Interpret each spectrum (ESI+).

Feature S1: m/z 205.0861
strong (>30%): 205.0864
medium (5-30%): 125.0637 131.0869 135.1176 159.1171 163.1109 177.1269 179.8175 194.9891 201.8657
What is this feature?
Ion formula probably C12H13O3+. This scan alone may not settle the call. Observed at 12.9 min.

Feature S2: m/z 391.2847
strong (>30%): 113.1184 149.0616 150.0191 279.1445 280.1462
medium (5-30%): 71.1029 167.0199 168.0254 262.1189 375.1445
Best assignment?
Ion formula probably C24H39O4+. This scan alone may not settle the call. Some main peaks are unassigned, so the spectrum may be mixed. Observed at 13.0 min.

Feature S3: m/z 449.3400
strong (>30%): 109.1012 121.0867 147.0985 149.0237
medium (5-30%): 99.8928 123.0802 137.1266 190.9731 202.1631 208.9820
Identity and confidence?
Low-mass fragments fit 123.0802 C8H11O+, 109.1012 C8H13+. Formula: undetermined. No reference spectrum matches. Observed at 13.0 min.

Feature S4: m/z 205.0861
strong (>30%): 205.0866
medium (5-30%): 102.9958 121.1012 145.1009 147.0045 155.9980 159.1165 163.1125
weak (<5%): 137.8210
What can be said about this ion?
Ion formula probably C12H13O3+. This scan alone may not settle the call. Observed at 13.1 min.

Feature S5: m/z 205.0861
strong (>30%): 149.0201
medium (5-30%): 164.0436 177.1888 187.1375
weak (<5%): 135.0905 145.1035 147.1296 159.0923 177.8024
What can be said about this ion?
Ion formula probably C12H13O3+. Some main peaks are unassigned, so the spectrum may be mixed. Observed at 13.1 min.

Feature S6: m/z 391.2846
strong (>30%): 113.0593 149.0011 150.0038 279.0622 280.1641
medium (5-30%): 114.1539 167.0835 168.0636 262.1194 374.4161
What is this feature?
Ion formula probably C24H39O4+. Some main peaks are unassigned, so the spectrum may be mixed. Observed at 13.1 min.

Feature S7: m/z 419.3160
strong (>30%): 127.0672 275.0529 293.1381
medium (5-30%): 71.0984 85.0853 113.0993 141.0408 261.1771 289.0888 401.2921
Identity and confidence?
Composition C26H43O4+; not identified further. This scan alone may not settle the call. Some main peaks are unassigned, so the spectrum may be mixed. Observed at 13.2 min.

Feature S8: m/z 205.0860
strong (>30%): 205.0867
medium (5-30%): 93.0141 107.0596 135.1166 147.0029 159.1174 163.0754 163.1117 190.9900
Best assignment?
Ion formula probably C12H13O3+. This scan alone may not settle the call. Observed at 13.2 min.

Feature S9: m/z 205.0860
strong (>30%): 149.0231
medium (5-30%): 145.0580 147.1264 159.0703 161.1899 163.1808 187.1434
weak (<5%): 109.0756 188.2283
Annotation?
C12H13O3+; most likely C12H12O3 as [M+H]+. No structure assigned. (p = 0.79). Observed at 13.3 min.
Peaks:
  149.0231 C8H5O3+ (loss of C4H8)

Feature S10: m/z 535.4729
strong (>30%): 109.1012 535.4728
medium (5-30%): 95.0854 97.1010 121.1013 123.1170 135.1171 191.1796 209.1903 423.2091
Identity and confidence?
Ion formula probably C34H63O4+. Observed at 13.4 min.
Peaks:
  535.4728 precursor
  209.1903 C14H25O+
  191.1796 C14H23+
  135.1171 C10H15+
  123.1170 C9H15+
  121.1013 C9H13+
  109.1012 C8H13+
  97.1010 C7H13+
  95.0854 C7H11+

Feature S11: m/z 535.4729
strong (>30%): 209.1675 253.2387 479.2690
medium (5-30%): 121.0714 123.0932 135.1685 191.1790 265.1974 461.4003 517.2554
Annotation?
Composition C34H63O4+; not identified further. This scan alone may not settle the call. Observed at 13.4 min.

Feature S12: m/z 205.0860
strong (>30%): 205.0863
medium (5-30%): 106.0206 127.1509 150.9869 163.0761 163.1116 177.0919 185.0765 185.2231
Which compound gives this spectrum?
Ion formula probably C12H13O3+. Observed at 13.4 min.

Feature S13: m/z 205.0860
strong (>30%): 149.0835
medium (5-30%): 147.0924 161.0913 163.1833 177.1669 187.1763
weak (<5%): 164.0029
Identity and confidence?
Ion formula probably C12H13O3+. This scan alone may not settle the call. Some main peaks are unassigned, so the spectrum may be mixed. Observed at 13.4 min.

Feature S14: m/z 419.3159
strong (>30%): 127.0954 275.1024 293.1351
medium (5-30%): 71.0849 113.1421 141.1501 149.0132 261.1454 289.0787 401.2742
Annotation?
Ion formula probably C26H43O4+. Some main peaks are unassigned, so the spectrum may be mixed. Observed at 13.4 min.

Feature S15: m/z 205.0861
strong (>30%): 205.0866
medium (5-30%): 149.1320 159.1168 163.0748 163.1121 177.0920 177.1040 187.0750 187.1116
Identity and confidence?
Ion formula probably C12H13O3+. Observed at 13.6 min.

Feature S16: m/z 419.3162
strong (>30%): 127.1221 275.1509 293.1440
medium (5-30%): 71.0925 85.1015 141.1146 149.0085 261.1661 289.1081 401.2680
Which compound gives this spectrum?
Ion formula probably C26H43O4+. This scan alone may not settle the call. Some main peaks are unassigned, so the spectrum may be mixed. Observed at 13.6 min.

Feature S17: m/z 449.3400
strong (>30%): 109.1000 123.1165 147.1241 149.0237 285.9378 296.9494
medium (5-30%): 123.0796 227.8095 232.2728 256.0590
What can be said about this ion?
Low-mass fragments fit 147.1241 C5H15N4O+, 123.1165 C9H15+. Formula: undetermined. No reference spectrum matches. Observed at 13.7 min.

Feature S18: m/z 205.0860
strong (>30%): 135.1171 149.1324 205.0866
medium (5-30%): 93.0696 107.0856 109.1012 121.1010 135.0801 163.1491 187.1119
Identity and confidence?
Composition C12H13O3+; not identified further. Observed at 13.7 min.

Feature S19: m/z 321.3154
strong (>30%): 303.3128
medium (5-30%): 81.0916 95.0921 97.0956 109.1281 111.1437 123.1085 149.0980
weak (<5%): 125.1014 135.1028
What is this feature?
Composition C22H41O+; not identified further. This scan alone may not settle the call. Some main peaks are unassigned, so the spectrum may be mixed. Observed at 13.8 min.

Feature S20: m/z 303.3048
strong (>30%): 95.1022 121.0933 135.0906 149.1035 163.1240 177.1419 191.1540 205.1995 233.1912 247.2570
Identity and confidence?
Composition C22H39+; not identified further. This scan alone may not settle the call. Some main peaks are unassigned, so the spectrum may be mixed. Observed at 13.8 min.

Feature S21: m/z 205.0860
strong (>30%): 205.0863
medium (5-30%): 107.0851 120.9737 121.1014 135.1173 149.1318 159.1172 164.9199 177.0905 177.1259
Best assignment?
Composition C12H13O3+; not identified further. This scan alone may not settle the call. Observed at 13.9 min.

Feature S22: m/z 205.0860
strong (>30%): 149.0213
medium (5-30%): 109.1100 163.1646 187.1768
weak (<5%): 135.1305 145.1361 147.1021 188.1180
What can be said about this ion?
Composition C12H13O3+; not identified further. This scan alone may not settle the call. Some main peaks are unassigned, so the spectrum may be mixed. Observed at 13.9 min.

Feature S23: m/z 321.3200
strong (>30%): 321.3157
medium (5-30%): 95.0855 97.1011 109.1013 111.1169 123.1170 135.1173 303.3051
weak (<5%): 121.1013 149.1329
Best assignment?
Low-mass fragments fit 121.1013 C9H13+, 111.1169 C8H15+, 109.1013 C8H13+, 97.1011 C7H13+, 95.0855 C7H11+. Formula: undetermined. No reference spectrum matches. Observed at 13.9 min.

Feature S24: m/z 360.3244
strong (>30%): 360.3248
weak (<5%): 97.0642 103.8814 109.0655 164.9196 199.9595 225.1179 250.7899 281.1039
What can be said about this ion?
Ion formula probably C22H43NNaO+. Another ion of the same compound would help confirm this. Observed at 14.0 min.

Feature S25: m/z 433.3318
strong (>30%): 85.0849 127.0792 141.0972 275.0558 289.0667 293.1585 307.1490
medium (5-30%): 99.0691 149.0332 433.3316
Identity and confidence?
Ion formula probably C27H45O4+. This scan alone may not settle the call. Some main peaks are unassigned, so the spectrum may be mixed. Observed at 14.1 min.

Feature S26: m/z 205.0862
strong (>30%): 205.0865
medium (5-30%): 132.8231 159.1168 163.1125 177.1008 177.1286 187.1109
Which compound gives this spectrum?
Ion formula probably C12H13O3+. This scan alone may not settle the call. Observed at 14.1 min.

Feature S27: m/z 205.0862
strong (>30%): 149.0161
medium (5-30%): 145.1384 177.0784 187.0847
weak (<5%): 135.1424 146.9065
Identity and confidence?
Composition C12H13O3+; not identified further. This scan alone may not settle the call. Some main peaks are unassigned, so the spectrum may be mixed. Observed at 14.1 min.

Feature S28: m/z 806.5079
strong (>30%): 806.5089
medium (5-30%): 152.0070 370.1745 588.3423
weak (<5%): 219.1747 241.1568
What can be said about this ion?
[M+Na]+ of C48H69N3O6; a weak lead is CC(C)Cc1cc(Cn2c(=O)n(Cc3cc(CC(C)C)c(O)c(C(C)(C)C)c3)c(=O)n(Cc3cc(CC(C)C)c(O)c(C(C)(C)C)c3)c2=O)cc(C(C)(C)C)c1O or something close to it. Class: Benzene and substituted derivatives. (p = 0.51). Observed at 14.2 min.
Peaks:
  806.5089 precursor
  370.1745 C18H25N3NaO4+
  241.1568 C15H22NaO+
  219.1747 C15H23O+
  152.0070 C3H3N3NaO3+
Chance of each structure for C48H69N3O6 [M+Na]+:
  Irganox 3114, CC(C)(C)c1cc(Cn2c(=O)n(Cc3cc(C(C)(C)C)c(O)c(C(C)(C)C)c3)c(=O)n(Cc3cc(C(C)(C)C)c(O)c(C(C)(C)C)c3)c2=O)cc(C(C)(C)C)c1O, p=0.30
  CC(C)Cc1cc(Cn2c(=O)n(Cc3cc(CC(C)C)c(O)c(C(C)(C)C)c3)c(=O)n(Cc3cc(CC(C)C)c(O)c(C(C)(C)C)c3)c2=O)cc(C(C)(C)C)c1O, p=0.03
  other, p=0.67

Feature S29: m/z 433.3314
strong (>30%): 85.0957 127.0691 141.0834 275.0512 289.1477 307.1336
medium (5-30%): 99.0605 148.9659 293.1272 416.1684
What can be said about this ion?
Ion formula probably C27H45O4+. This scan alone may not settle the call. Some main peaks are unassigned, so the spectrum may be mixed. Observed at 14.3 min.

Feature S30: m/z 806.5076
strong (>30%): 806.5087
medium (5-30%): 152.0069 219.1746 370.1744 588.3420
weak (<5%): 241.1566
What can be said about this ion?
[M+Na]+ of C48H69N3O6; a weak lead is CC(C)Cc1cc(Cn2c(=O)n(Cc3cc(CC(C)C)c(O)c(C(C)(C)C)c3)c(=O)n(Cc3cc(CC(C)C)c(O)c(C(C)(C)C)c3)c2=O)cc(C(C)(C)C)c1O or something close to it. (p = 0.51). Observed at 14.4 min.
Peaks:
  806.5087 precursor
  370.1744 C18H25N3NaO4+
  241.1566 C15H22NaO+
  219.1746 C15H23O+
  152.0069 C3H3N3NaO3+
Chance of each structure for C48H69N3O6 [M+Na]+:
  Irganox 3114, CC(C)(C)c1cc(Cn2c(=O)n(Cc3cc(C(C)(C)C)c(O)c(C(C)(C)C)c3)c(=O)n(Cc3cc(C(C)(C)C)c(O)c(C(C)(C)C)c3)c2=O)cc(C(C)(C)C)c1O, p=0.30
  CC(C)Cc1cc(Cn2c(=O)n(Cc3cc(CC(C)C)c(O)c(C(C)(C)C)c3)c(=O)n(Cc3cc(CC(C)C)c(O)c(C(C)(C)C)c3)c2=O)cc(C(C)(C)C)c1O, p=0.03
  other, p=0.67

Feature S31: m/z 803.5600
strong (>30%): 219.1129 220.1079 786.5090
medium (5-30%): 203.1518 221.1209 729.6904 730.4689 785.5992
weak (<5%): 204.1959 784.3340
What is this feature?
Ion formula probably C48H73N4O6+. What was isolated is the M+2 isotope of that ion. (p = 0.52). Observed at 14.4 min.

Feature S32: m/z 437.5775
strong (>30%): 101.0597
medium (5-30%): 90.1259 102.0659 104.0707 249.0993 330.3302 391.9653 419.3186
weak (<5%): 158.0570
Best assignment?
Low-mass fragments fit 104.0707 C4H10NO2+, 101.0597 C5H9O2+. Formula: undetermined. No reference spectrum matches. Observed at 14.5 min.

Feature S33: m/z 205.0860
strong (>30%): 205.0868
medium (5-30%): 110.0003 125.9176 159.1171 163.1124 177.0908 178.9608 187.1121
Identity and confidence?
Ion formula probably C12H13O3+. This scan alone may not settle the call. Observed at 14.5 min.

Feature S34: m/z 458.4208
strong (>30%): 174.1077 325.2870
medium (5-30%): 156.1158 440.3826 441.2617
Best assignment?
Composition C27H56NO4+; not identified further. This scan alone may not settle the call. Observed at 14.6 min.

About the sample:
Species: Homo sapiens
Mass spectrometer: LTQ Velos ETD
Sample: material: cerebrospinal fluid; method: LC-MS/MS lipidomics, positive mode; clinical group: reference population, no known metabolic disease
Title: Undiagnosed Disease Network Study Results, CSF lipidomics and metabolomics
